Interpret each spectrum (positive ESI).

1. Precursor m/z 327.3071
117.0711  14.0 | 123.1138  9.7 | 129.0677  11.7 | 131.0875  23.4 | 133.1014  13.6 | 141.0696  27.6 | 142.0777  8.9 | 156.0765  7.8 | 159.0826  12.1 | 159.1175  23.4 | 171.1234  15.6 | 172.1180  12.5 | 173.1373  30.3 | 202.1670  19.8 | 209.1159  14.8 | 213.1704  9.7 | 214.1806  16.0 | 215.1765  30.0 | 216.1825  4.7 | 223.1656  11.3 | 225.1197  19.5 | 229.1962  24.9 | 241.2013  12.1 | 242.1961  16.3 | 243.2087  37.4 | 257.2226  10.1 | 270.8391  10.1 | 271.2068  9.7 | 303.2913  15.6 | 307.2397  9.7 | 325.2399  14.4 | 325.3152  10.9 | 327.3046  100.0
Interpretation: By mass alone: 159.1175 C12H15+. RT 451 s.

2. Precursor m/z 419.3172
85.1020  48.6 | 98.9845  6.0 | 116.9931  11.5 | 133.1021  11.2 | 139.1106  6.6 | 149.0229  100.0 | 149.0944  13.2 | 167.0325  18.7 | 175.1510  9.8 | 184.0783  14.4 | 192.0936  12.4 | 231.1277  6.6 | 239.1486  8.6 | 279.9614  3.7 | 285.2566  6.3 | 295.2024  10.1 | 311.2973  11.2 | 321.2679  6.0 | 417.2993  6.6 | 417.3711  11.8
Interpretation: [M+H]+ of C26H42O4; a weak lead is Diisononyl phthalate, CC(C)CCCCCCOC(=O)c1ccccc1C(=O)OCCCCCCC(C)C or something close to it. RT 463 s.
Possible structures for C26H42O4 [M+H]+ (probability): 0.08 Diisononyl phthalate, CC(C)CCCCCCOC(=O)c1ccccc1C(=O)OCCCCCCC(C)C | 0.03 Octyl decyl phthalate, CCCCCCCCCCOC(=O)c1ccccc1C(=O)OCCCCCCCC | 0.89 other

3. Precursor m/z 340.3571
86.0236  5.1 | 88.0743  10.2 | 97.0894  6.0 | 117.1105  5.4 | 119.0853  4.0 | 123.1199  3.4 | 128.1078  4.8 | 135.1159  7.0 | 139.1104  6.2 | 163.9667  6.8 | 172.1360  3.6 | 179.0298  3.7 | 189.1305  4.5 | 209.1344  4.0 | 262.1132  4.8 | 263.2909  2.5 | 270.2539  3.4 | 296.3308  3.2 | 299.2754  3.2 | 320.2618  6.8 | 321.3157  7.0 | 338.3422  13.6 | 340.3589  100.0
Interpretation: Ion formula probably C22H46NO+. RT 485 s.

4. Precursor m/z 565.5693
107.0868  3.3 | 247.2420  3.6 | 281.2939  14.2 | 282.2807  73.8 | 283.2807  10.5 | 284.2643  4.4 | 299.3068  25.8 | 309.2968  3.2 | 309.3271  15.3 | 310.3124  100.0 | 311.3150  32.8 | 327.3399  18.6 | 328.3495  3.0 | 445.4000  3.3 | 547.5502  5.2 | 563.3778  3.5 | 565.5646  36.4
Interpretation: Likely N-[2-(hexadecanoylamino)ethyl]octadecanamide, CCCCCCCCCCCCCCCCCC(=O)NCCNC(=O)CCCCCCCCCCCCCCC or a close isomer (C36H72N2O2, [M+H]+). RT 466 s.
Possible structures for C36H72N2O2 [M+H]+ (probability): 0.72 N-[2-(hexadecanoylamino)ethyl]octadecanamide, CCCCCCCCCCCCCCCCCC(=O)NCCNC(=O)CCCCCCCCCCCCCCC | 0.28 other

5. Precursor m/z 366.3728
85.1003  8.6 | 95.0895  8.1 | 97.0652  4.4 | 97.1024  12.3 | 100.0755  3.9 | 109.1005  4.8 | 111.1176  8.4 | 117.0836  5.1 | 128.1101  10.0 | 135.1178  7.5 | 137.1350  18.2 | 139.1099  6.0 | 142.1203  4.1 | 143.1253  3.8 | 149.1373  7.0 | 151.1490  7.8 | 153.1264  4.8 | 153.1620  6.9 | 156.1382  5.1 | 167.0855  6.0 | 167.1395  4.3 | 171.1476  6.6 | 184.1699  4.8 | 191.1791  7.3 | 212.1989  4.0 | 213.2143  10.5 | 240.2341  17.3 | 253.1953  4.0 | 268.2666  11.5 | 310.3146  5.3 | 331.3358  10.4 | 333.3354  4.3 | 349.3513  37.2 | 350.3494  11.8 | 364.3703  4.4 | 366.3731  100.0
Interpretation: Precursor loses H2O + NH3 to 331.3358. Ion formula C24H48NO+; adduct and structure open. RT 484 s.

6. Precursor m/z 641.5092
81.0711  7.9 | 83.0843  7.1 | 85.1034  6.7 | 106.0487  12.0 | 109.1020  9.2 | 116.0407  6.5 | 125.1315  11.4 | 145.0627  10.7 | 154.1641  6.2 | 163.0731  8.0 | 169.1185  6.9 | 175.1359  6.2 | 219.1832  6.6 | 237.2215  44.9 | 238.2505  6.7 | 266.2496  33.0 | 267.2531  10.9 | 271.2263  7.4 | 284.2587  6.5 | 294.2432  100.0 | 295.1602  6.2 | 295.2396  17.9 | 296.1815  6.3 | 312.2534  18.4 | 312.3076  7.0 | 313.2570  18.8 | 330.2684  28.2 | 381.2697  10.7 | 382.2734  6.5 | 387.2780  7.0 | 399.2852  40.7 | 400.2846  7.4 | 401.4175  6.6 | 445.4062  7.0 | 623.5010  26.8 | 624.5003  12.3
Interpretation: Precursor loses H2O to 623.5010. Likely formula C36H68N2O7 ([M+H]+, ion C36H69N2O7+). Likely class: Carboxylic acids and derivatives. RT 464 s.
Possible structures for C36H68N2O7 [M+H]+ (probability): 0.14 Topostin D (D640), CCCCCCCCCCCCCC(CC(=O)NCC(=O)NC(CO)C(=O)O)OC(=O)CCCCCCCCCCCC(C)C | 0.14 CC(C)CCCCCCCCCCCC(=O)OC(CCCCCCCCCCC(C)C)CC(=O)NCC(=O)NC(CO)C(=O)O | 0.04 NAGlySer 15:0/16:0, CCCCCCCCCCCCCCC(=O)OC(CCCCCCCC)CCCCCCC(=O)NCC(=O)NC(CO)C(=O)O | 0.68 other

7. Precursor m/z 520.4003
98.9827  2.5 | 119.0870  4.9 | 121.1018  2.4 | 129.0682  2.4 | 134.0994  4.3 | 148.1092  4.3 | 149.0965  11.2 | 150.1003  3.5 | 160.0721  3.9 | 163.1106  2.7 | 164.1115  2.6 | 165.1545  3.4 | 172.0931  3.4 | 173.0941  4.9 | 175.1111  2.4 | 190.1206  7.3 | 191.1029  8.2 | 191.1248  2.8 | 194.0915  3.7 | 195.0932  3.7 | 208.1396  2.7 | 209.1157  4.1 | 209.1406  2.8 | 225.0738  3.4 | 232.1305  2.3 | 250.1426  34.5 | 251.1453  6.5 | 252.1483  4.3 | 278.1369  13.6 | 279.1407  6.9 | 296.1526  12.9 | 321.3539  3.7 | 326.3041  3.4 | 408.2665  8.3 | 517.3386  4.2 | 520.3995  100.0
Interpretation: By mass alone: 149.0965 C10H13O+, 121.1018 C9H13+. RT 450 s.

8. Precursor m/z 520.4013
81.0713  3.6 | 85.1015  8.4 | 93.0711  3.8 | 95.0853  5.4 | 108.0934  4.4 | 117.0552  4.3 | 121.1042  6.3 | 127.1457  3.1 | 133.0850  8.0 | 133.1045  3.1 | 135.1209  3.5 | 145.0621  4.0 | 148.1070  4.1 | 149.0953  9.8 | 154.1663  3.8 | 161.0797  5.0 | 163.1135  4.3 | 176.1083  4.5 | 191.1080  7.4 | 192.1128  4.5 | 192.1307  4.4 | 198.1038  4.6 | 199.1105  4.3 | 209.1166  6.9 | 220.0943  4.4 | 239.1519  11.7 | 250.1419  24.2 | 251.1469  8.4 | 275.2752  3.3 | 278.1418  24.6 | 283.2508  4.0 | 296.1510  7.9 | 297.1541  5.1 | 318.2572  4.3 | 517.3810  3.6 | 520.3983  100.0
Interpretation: By mass alone: 117.0552 C5H9O3+, 95.0853 C7H11+, 85.1015 C6H13+. RT 449 s.

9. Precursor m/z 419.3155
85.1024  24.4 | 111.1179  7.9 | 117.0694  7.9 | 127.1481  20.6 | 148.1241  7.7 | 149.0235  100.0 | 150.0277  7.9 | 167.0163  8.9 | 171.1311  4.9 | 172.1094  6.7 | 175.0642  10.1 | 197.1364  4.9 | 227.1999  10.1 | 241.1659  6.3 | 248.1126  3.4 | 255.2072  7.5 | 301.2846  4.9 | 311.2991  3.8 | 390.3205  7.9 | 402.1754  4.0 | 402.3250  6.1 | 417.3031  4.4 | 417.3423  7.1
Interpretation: Likely formula C26H42O4 ([M+H]+, ion C26H43O4+). Likely class: Benzene and substituted derivatives. RT 466 s.
Possible structures for C26H42O4 [M+H]+ (probability): 0.26 Diisononyl phthalate, CC(C)CCCCCCOC(=O)c1ccccc1C(=O)OCCCCCCC(C)C | 0.05 bis(3,4,4-trimethylhexyl) benzene-1,2-dicarboxylate, CCC(C)(C)C(C)CCOC(=O)c1ccccc1C(=O)OCCC(C)C(C)(C)CC | 0.05 Dinonyl phthalate, CCCCCCCCCOC(=O)c1ccccc1C(=O)OCCCCCCCCC | 0.04 bis(4,5,5-trimethylhexyl) benzene-1,2-dicarboxylate, CC(CCCOC(=O)c1ccccc1C(=O)OCCCC(C)C(C)(C)C)C(C)(C)C | 0.04 Octyl decyl phthalate, CCCCCCCCCCOC(=O)c1ccccc1C(=O)OCCCCCCCC | 0.56 other

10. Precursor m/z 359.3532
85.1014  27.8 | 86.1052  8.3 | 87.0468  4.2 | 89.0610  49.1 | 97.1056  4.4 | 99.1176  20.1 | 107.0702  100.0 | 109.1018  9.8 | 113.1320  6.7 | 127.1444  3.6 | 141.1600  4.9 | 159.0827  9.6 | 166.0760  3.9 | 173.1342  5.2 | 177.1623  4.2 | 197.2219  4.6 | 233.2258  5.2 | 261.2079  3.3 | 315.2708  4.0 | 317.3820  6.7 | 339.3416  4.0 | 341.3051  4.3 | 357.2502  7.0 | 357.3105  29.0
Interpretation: Ion formula probably C22H47O3+. This scan alone may not settle the call. RT 450 s.
Possible structures for C22H46O3 [M+H]+ (probability): 0.31 2-(2-octadecoxyethoxy)ethanol, CCCCCCCCCCCCCCCCCCOCCOCCO | 0.03 2-[2-(16-methylheptadecoxy)ethoxy]ethanol, CC(C)CCCCCCCCCCCCCCCOCCOCCO | 0.66 other

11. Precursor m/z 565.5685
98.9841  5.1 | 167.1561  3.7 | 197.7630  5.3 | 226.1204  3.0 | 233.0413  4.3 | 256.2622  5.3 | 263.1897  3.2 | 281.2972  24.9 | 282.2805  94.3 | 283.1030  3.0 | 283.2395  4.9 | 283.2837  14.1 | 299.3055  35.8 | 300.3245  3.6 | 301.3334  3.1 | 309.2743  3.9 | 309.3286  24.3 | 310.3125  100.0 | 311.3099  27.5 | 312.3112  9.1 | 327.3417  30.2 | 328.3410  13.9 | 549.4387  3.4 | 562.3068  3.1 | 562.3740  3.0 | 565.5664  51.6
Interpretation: Likely N-[2-(hexadecanoylamino)ethyl]octadecanamide, CCCCCCCCCCCCCCCCCC(=O)NCCNC(=O)CCCCCCCCCCCCCCC or a close isomer (C36H72N2O2, [M+H]+). RT 463 s.
Possible structures for C36H72N2O2 [M+H]+ (probability): 0.71 N-[2-(hexadecanoylamino)ethyl]octadecanamide, CCCCCCCCCCCCCCCCCC(=O)NCCNC(=O)CCCCCCCCCCCCCCC | 0.29 other

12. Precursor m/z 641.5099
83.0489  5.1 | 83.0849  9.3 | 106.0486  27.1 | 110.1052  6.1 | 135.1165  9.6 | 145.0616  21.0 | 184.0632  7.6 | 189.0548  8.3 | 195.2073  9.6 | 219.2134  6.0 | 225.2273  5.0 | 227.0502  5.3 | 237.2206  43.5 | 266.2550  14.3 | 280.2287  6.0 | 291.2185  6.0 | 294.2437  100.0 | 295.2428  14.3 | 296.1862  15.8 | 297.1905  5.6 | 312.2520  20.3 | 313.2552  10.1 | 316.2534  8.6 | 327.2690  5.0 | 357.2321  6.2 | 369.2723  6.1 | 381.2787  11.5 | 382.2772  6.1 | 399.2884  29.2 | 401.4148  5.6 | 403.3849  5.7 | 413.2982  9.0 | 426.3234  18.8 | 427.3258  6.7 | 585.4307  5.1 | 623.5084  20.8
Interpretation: Likely NAGlySer 15:0/16:0, CCCCCCCCCCCCCCC(=O)OC(CCCCCCCC)CCCCCCC(=O)NCC(=O)NC(CO)C(=O)O or a close isomer (C36H68N2O7, [M+H]+). RT 467 s.
Possible structures for C36H68N2O7 [M+H]+ (probability): 0.15 NAGlySer 15:0/16:0, CCCCCCCCCCCCCCC(=O)OC(CCCCCCCC)CCCCCCC(=O)NCC(=O)NC(CO)C(=O)O | 0.11 CC(C)CCCCCCCCCCCC(=O)OC(CCCCCCCCCCC(C)C)CC(=O)NCC(=O)NC(CO)C(=O)O | 0.09 Topostin D (D640), CCCCCCCCCCCCCC(CC(=O)NCC(=O)NC(CO)C(=O)O)OC(=O)CCCCCCCCCCCC(C)C | 0.06 CCCCCCCCCCCCCCCCCC(=O)OC(CCCCCC)CCCCCC(=O)NCC(=O)NC(CO)C(=O)O | 0.03 CCCCCCCCCCCCCC(=O)OC(CCCCCCCC)CCCCCCCC(=O)NCC(=O)NC(CO)C(=O)O | 0.56 other

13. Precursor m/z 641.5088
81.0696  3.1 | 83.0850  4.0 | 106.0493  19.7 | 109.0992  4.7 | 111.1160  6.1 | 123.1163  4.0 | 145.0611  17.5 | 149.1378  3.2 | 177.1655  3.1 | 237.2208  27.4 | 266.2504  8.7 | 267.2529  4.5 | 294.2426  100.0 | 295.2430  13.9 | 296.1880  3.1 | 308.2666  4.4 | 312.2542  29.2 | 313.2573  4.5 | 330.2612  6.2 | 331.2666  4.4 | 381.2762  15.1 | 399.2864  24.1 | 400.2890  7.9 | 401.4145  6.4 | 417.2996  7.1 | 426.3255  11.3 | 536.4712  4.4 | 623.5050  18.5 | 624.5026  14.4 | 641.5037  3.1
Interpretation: Likely formula C36H68N2O7 ([M+H]+, ion C36H69N2O7+). RT 465 s.
Possible structures for C36H68N2O7 [M+H]+ (probability): 0.14 Topostin D (D640), CCCCCCCCCCCCCC(CC(=O)NCC(=O)NC(CO)C(=O)O)OC(=O)CCCCCCCCCCCC(C)C | 0.14 CC(C)CCCCCCCCCCCC(=O)OC(CCCCCCCCCCC(C)C)CC(=O)NCC(=O)NC(CO)C(=O)O | 0.04 NAGlySer 15:0/16:0, CCCCCCCCCCCCCCC(=O)OC(CCCCCCCC)CCCCCCC(=O)NCC(=O)NC(CO)C(=O)O | 0.68 other

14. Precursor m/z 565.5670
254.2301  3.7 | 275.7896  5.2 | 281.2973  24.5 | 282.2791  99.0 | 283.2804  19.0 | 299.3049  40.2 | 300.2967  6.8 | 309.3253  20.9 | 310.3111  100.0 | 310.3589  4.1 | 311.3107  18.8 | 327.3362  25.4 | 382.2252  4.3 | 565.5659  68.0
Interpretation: Likely N-[2-(hexadecanoylamino)ethyl]octadecanamide, CCCCCCCCCCCCCCCCCC(=O)NCCNC(=O)CCCCCCCCCCCCCCC or a close isomer (C36H72N2O2, [M+H]+). RT 468 s.
Possible structures for C36H72N2O2 [M+H]+ (probability): 0.72 N-[2-(hexadecanoylamino)ethyl]octadecanamide, CCCCCCCCCCCCCCCCCC(=O)NCCNC(=O)CCCCCCCCCCCCCCC | 0.28 other

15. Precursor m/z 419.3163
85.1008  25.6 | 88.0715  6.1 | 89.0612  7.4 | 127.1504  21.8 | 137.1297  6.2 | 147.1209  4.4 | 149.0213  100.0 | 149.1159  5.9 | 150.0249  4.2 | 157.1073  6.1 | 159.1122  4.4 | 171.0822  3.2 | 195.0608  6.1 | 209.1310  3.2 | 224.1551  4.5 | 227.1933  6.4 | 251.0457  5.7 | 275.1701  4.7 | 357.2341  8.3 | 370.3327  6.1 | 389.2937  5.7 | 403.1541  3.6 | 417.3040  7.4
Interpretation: Likely formula C26H42O4 ([M+H]+, ion C26H43O4+). Some main peaks are unassigned, so the spectrum may be mixed. RT 465 s.

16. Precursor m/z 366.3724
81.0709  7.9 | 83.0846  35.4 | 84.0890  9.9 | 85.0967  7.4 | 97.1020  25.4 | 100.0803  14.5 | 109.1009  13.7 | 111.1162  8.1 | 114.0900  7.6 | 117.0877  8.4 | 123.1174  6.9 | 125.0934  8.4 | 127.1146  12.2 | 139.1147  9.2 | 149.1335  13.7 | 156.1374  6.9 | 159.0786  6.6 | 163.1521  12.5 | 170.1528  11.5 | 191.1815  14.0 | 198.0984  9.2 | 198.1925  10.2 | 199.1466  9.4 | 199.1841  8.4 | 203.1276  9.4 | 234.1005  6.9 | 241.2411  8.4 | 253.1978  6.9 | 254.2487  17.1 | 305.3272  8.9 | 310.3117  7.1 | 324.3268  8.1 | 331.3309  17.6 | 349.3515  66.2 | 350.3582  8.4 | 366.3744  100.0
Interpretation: Precursor loses C3H6 to 324.3268, C4H8 to 310.3117. Ion formula probably C24H48NO+. RT 483 s.

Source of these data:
Organism or sample type: Homo sapiens
Mass spectrometer: maXis
Study design: Stool or swab samples from American Gut Project participants were compared by dietary plant diversity: people eating more than 30 types of plants per week versus fewer than 10. Untargeted LC-MS data were processed with MZmine for feature-based molecular networking.
Method: maXis QTOF LC-MS
Title: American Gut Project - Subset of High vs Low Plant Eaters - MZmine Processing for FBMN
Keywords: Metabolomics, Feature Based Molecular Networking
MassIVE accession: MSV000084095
